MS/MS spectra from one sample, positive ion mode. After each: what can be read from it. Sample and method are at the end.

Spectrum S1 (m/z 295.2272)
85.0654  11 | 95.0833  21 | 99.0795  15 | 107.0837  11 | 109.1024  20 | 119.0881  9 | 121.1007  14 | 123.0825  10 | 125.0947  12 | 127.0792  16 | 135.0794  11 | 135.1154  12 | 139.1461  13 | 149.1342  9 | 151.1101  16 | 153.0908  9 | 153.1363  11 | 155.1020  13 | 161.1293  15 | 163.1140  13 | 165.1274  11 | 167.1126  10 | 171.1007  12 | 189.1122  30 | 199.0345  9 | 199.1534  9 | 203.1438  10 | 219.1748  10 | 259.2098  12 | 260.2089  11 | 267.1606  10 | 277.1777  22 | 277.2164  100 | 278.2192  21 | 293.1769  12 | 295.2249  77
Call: Composition C18H31O3+; not identified further. RT 4.5 min.

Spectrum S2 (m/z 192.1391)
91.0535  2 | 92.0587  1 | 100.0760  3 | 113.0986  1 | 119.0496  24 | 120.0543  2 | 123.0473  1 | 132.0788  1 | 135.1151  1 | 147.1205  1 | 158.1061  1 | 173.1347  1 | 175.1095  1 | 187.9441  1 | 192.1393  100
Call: [M+H]+ of C12H17NO; a weak lead is DEET, CCN(CC)C(=O)c1cccc(C)c1 or something close to it. Likely class: Benzene and substituted derivatives. This scan alone may not settle the call. Estimated probability 0.62. RT 4.5 min.
Ranked candidates for C12H17NO [M+H]+: 46% DEET, CCN(CC)C(=O)c1cccc(C)c1; 13% N,N-diethyl-4-methylbenzamide, CCN(CC)C(=O)c1ccc(C)cc1; 4% N,N-diethyl-2-methylbenzamide, CCN(CC)C(=O)c1ccccc1C; 37% something else
Fragment ions: 192.1393 = C12H18NO+ precursor; 119.0496 = C8H7O+ loss of C4H11N; 100.0760 = C5H10NO+ loss of C7H8; 91.0535 = C7H7+

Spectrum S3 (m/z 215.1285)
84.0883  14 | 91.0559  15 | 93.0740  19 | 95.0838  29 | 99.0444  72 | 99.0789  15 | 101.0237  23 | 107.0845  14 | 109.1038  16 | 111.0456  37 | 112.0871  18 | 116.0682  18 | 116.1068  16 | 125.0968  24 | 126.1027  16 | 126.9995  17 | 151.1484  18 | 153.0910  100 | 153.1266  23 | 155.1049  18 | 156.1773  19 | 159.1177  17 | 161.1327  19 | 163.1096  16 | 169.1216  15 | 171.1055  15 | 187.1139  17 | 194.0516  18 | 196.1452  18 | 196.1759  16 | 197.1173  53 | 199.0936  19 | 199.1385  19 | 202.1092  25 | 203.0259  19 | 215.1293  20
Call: Composition C11H19O4+; not identified further. Some main peaks are unassigned, so the spectrum may be mixed. RT 4.4 min.

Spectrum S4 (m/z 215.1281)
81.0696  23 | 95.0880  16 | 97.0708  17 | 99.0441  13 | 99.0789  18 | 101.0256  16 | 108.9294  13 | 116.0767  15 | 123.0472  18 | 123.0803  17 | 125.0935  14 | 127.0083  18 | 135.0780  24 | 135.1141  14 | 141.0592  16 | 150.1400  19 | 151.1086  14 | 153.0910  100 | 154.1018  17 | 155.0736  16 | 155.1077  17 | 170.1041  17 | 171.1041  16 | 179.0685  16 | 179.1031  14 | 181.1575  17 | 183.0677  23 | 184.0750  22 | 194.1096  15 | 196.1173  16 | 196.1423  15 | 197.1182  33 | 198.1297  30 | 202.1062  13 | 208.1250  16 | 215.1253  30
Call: Best ion formula, uncertain: C11H19O4+. Some main peaks are unassigned, so the spectrum may be mixed. RT 4.4 min.

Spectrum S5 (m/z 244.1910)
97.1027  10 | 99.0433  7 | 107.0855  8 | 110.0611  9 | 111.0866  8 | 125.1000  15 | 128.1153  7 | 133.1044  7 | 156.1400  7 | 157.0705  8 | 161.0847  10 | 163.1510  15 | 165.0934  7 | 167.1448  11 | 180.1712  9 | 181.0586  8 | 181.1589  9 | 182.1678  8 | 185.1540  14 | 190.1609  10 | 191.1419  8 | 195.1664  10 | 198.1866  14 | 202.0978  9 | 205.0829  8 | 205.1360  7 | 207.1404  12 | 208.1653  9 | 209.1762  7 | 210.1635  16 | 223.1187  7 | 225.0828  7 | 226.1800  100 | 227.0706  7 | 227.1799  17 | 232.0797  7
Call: C13H26NO3+; most likely C13H25NO3 as [M+H]+. No structure assigned. Estimated probability 0.88. RT 4.4 min.
Ranked candidates for C13H25NO3 [M+H]+: 31% N-Undecanoylglycine, CCCCCCCCCCC(=O)NCC(=O)O; 69% something else
Fragment ions: 226.1800 = C13H24NO2+ loss of H2O; 198.1866 = C12H24NO+ loss of CH2O2; 191.1419 = C13H19O+ loss of 2 H2O + NH3; 185.1540 = C11H21O2+ loss of C2H5NO; 181.1589 = C12H21O+ loss of CH5NO2; 110.0611 = C6H8NO+; 107.0855 = C8H11+; 99.0433 = C5H7O2+

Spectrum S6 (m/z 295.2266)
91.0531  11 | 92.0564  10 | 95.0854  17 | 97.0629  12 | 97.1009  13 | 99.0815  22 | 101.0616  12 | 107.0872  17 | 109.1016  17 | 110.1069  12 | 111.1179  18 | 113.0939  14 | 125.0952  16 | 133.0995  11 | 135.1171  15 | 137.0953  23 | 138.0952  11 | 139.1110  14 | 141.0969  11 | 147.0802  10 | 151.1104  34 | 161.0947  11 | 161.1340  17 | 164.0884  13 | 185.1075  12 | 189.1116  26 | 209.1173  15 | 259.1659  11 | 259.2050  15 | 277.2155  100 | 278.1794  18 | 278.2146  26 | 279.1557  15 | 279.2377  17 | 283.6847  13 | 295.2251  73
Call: Composition C18H31O3+; not identified further. RT 4.4 min.

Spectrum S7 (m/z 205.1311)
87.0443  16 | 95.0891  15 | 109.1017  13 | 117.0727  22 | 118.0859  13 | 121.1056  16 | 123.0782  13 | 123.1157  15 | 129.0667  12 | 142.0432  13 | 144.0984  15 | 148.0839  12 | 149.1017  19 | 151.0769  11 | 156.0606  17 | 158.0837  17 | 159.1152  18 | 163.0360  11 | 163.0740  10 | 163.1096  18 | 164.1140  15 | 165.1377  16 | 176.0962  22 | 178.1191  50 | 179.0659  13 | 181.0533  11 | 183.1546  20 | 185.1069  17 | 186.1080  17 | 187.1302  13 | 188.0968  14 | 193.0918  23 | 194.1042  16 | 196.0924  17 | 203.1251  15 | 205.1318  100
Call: Best ion formula, uncertain: C10H18N2NaO+. This ion alone may not settle the call. Some main peaks are unassigned, so the spectrum may be mixed. RT 4.4 min.

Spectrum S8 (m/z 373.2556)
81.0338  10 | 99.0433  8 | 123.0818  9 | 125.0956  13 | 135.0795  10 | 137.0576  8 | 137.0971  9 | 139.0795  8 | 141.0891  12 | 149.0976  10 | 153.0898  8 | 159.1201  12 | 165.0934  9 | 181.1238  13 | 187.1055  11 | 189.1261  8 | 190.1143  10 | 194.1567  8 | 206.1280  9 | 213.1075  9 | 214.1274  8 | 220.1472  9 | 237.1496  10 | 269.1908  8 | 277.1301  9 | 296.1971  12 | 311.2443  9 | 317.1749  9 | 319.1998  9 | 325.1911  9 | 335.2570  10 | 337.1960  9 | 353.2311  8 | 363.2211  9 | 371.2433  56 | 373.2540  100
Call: Small ions: 137.0971 C9H13O+, 81.0338 C5H5O+. RT 4.5 min.

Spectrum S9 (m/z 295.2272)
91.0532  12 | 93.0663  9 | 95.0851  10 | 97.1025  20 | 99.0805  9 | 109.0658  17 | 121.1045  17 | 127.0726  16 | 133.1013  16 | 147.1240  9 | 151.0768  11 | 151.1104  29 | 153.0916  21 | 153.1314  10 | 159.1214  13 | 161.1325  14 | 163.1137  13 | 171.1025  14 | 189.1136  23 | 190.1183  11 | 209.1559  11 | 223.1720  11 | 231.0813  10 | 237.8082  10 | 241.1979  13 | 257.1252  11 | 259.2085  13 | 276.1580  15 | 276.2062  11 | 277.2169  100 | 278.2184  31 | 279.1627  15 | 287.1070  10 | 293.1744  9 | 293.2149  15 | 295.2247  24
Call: Composition C18H31O3+; not identified further. RT 4.5 min.

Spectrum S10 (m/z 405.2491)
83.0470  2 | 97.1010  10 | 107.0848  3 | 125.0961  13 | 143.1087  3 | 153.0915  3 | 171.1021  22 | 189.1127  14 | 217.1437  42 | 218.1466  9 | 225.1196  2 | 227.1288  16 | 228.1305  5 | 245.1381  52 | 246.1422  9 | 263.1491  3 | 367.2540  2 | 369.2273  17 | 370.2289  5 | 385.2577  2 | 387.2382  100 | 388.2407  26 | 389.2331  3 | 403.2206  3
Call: Best ion formula, uncertain: C20H37O8+. RT 4.4 min.
Fragment ions: 387.2382 = C20H35O7+ loss of H2O; 369.2273 = C20H33O6+ loss of 2 H2O; 245.1381 = C12H21O5+; 227.1288 = C12H19O4+; 217.1437 = C11H21O4+; 189.1127 = C9H17O4+; 171.1021 = C9H15O3+; 125.0961 = C8H13O+; 97.1010 = C7H13+

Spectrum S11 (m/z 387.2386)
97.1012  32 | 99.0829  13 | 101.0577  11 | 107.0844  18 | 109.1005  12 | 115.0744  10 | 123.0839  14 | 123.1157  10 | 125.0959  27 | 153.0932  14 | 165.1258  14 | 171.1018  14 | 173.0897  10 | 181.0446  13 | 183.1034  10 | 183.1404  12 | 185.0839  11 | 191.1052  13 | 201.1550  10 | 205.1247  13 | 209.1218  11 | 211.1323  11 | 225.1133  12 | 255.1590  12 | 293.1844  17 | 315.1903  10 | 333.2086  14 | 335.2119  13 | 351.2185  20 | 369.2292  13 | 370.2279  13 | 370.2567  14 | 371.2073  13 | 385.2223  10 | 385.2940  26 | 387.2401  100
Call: Best ion formula, uncertain: C20H35O7+. RT 4.4 min.

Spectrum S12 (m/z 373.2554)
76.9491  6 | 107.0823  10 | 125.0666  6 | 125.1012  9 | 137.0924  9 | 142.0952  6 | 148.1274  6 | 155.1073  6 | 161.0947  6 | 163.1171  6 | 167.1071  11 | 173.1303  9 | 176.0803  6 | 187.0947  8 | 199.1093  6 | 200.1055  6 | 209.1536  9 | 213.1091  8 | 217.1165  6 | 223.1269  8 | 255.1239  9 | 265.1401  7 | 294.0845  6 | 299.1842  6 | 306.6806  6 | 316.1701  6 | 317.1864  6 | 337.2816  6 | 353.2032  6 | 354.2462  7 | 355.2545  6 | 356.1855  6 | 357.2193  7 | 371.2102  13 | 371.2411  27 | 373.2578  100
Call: Small ions: 155.1073 C9H15O2+. RT 4.4 min.

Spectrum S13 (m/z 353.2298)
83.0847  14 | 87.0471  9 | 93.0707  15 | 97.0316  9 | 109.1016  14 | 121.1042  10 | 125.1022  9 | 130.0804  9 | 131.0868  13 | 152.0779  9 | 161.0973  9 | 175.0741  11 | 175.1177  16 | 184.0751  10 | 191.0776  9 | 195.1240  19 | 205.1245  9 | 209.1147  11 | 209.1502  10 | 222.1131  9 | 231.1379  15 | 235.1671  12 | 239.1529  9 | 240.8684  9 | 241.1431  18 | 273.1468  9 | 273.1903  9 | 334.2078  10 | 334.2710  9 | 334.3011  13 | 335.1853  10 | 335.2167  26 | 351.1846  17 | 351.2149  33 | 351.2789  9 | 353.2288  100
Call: Tentative formulas, best first: C15H33N2O7+ 0.11. Small ions: 109.1016 C8H13+, 93.0707 C7H9+, 83.0847 C6H11+. RT 4.5 min.

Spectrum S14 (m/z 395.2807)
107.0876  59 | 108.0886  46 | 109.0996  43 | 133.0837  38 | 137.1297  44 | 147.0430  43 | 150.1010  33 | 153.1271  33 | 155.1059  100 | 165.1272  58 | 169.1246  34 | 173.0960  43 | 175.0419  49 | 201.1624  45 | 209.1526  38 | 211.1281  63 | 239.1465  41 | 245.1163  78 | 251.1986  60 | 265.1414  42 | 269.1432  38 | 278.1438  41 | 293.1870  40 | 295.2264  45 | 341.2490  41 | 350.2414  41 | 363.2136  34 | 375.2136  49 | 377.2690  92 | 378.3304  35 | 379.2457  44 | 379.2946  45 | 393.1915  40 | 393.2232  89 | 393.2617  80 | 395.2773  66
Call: Best ion formula, uncertain: C23H39O5+. Some main peaks are unassigned, so the spectrum may be mixed. RT 4.5 min.

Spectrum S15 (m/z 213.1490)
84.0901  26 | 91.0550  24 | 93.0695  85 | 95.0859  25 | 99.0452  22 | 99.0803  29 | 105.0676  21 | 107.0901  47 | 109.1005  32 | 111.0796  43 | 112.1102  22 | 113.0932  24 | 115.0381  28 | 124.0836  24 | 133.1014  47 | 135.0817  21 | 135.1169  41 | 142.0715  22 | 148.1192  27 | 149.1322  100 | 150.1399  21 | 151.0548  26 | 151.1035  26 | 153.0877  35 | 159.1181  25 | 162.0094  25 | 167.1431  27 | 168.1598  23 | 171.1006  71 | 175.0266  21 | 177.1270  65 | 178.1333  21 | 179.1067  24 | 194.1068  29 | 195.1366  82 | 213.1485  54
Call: C12H21O3+; most likely C12H20O3 as [M+H]+. No structure assigned. Estimated probability 0.85. RT 4.5 min.
Ranked candidates for C12H20O3 [M+H]+: 15% Dihydrojasmonic Acid, CCCCCC1C(=O)CCC1CC(=O)O; 3% 5-hydroxy-12-methyl-1-oxacyclododec-3-en-2-one, CC1CCCCCCC(O)C=CC(=O)O1; 82% something else
Fragment ions: 213.1485 = C12H21O3+ precursor; 179.1067 = C11H15O2+ loss of CH6O; 177.1270 = C12H17O+ loss of 2 H2O; 171.1006 = C9H15O3+ loss of C3H6; 167.1431 = C11H19O+ loss of CH2O2; 149.1322 = C11H17+ loss of CH2O2 + H2O; 135.1169 = C10H15+ loss of C2H6O3; 133.1014 = C10H13+ loss of C2H8O3; 115.0381 = C5H7O3+ loss of C7H14; 111.0796 = C7H11O+; 109.1005 = C8H13+; 99.0803 = C6H11O+; 95.0859 = C7H11+; 93.0695 = C7H9+; 91.0550 = C7H7+

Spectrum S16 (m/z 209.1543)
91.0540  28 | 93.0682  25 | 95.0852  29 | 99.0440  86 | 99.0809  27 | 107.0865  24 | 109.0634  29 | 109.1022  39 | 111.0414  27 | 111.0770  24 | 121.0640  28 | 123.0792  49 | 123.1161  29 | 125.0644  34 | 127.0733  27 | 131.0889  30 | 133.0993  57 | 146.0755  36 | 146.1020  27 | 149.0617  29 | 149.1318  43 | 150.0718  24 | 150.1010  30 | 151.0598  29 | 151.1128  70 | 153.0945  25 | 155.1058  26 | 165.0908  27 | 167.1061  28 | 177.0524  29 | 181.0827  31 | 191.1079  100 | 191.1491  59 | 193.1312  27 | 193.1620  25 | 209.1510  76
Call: Neutral losses: C3H6 to 167.1061, C2H4O2 to 149.1318. Small ions: 151.1128 C10H15O+, 149.1318 C11H17+, 123.1161 C9H15+, 109.1022 C8H13+, 107.0865 C8H11+, 99.0809 C6H11O+, 95.0852 C7H11+, 91.0540 C7H7+. Possible markers: 91.0540 (benzyl or tropylium). RT 4.5 min.

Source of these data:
Listed for the study as a whole: Homo sapiens, environmental samples
Acquired on: maXis
Preparation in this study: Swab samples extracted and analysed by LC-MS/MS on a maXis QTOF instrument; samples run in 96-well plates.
Sample: material: house wall surface
Project: Amazon skin and environmental samples
Accession: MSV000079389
